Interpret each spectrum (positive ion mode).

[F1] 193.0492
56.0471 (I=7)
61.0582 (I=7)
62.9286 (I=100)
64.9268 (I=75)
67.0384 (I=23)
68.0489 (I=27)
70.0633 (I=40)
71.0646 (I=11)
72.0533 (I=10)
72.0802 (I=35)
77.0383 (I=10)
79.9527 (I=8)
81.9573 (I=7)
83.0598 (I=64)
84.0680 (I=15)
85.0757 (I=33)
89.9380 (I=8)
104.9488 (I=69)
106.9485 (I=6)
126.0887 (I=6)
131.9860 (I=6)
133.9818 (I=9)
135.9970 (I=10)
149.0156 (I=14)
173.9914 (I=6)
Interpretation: By mass alone: 85.0757 C4H9N2+. No formula scored well. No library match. It comes off at 16 s.

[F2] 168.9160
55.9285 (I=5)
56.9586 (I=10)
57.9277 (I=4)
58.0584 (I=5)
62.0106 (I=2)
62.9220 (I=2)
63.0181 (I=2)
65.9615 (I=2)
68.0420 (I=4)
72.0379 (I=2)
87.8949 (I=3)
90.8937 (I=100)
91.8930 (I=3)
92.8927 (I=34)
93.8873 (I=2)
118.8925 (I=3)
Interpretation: Likely inorganic or metal-containing ion. This scan alone may not settle the call. Confidence 0.78. It comes off at 21 s.

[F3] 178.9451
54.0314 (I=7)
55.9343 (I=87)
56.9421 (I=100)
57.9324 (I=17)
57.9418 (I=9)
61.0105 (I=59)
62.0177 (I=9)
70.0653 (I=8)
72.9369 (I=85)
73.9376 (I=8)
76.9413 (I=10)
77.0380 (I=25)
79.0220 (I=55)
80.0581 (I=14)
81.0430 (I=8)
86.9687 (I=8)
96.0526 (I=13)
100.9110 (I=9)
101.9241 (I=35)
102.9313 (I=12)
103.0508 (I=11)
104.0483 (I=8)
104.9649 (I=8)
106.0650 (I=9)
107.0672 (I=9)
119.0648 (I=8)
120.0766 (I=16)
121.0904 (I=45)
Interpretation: Likely inorganic or metal-containing ion. This scan alone may not settle the call. Confidence 0.78. It comes off at 23 s.

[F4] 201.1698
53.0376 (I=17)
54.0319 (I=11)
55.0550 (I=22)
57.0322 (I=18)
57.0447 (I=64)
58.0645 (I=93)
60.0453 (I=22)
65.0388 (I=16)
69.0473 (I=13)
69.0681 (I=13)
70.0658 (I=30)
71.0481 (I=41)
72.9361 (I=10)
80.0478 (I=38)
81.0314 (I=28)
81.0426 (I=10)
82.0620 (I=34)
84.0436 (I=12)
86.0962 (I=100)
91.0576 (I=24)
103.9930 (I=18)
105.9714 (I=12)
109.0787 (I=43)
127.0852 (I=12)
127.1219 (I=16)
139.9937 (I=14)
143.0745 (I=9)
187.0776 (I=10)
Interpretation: By mass alone: 86.0962 C5H12N+, 58.0645 C3H8N+, 57.0447 C2H5N2+. Tentative formulas, best first: C9H21N4O+ 0.22. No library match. It comes off at 26 s.

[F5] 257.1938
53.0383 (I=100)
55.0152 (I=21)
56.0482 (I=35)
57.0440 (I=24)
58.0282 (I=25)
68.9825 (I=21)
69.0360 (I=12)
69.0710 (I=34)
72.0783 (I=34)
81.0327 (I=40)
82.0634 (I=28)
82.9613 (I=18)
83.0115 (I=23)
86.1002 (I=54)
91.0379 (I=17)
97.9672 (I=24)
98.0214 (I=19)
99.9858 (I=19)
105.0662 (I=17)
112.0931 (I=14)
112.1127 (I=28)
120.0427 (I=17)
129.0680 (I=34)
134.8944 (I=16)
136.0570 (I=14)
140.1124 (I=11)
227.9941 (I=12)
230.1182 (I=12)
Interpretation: By mass alone: 69.0710 C5H9+, 57.0440 C2H5N2+, 56.0482 C3H6N+. No formula scored well. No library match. It comes off at 32 s.

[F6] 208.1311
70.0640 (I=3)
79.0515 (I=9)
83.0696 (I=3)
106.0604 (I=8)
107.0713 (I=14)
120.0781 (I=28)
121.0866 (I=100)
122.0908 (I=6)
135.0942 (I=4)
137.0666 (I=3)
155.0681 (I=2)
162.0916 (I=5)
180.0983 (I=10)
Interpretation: Ion formula C12H18NO2+; adduct and structure open. This scan alone may not settle the call. Much of the strong signal is not assigned to this ion. It comes off at 47 s.

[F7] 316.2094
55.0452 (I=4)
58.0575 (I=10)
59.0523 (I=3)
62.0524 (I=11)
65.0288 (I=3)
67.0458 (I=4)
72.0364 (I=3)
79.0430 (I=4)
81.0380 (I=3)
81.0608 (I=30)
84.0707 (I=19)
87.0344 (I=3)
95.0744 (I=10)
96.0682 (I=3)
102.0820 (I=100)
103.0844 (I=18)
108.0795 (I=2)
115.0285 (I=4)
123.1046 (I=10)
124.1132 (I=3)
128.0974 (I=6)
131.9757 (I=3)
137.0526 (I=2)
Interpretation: Best ion formula, uncertain: C16H30NO5+. This scan alone may not settle the call. Much of the strong signal is not assigned to this ion. It comes off at 56 s.

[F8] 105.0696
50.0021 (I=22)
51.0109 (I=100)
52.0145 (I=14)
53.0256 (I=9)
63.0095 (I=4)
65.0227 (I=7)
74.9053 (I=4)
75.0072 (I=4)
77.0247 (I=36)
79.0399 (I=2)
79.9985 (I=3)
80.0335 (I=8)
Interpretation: Best ion formula, uncertain: C8H9+. Much of the strong signal is not assigned to this ion. It comes off at 57 s.

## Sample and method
Species named by the depositors: Marine sponges, algae and tunicates
Study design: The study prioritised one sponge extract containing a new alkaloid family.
Extract: n-BuOH partition of EtOH extract
Method: UPLC-QTOF MS/MS, Agilent 6545
Material: marine sponge n-BuOH extract
Study: Marine Specimens Lab
